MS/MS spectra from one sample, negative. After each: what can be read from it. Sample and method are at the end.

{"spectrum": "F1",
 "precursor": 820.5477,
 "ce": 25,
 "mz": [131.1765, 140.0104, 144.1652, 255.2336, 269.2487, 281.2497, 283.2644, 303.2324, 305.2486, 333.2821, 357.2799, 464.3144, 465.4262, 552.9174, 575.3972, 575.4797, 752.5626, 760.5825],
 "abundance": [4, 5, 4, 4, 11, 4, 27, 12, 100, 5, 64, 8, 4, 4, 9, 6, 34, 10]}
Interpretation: Tentatively the lipid PE O-38:4 (C43H80NO7P, [M-H+HCOONa]-). This ion alone may not settle the call. (p = 0.64) The spectrum may be mixed. RT = 651 s.
Peaks:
  357.2799 C24H37O2-
  305.2486 C20H33O2-
  303.2324 C20H31O2-
  283.2644 C18H35O2-
  269.2487 C17H33O2-

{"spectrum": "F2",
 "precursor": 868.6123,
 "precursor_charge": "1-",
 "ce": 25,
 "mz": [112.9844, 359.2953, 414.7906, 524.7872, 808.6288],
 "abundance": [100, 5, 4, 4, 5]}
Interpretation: Ion formula probably C46H87NNaO12-. This ion alone may not settle the call. RT = 652 s

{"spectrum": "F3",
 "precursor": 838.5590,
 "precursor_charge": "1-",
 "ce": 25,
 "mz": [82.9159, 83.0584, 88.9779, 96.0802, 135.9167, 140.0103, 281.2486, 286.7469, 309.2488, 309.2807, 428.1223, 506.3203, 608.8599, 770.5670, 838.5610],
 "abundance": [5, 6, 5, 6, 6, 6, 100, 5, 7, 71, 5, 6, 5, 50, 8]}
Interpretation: Probably PE 38:2, C43H82NO8P, as [M-H+HCOONa]-. This ion alone may not settle the call. (p = 0.85). RT = 652 s.
Peaks:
  838.5610 C44H82NNaO10P- precursor
  309.2807 C20H37O2-
  281.2486 C18H33O2-
  96.0802 C4H11NNa-

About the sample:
Mass spectrometer: Thermo Q Exactive Orbitrap
Run type: pooled QC
Method: negative ion mode
Sample metadata: chromatography: Reversed phase; ACQUITY UPLC CSH C18 (150 x 2.1mm,1.7um); sample source: Renal cancer cells (RCC4) Factor Value[Ion; material: Renal cancer cells (RCC4)
Title: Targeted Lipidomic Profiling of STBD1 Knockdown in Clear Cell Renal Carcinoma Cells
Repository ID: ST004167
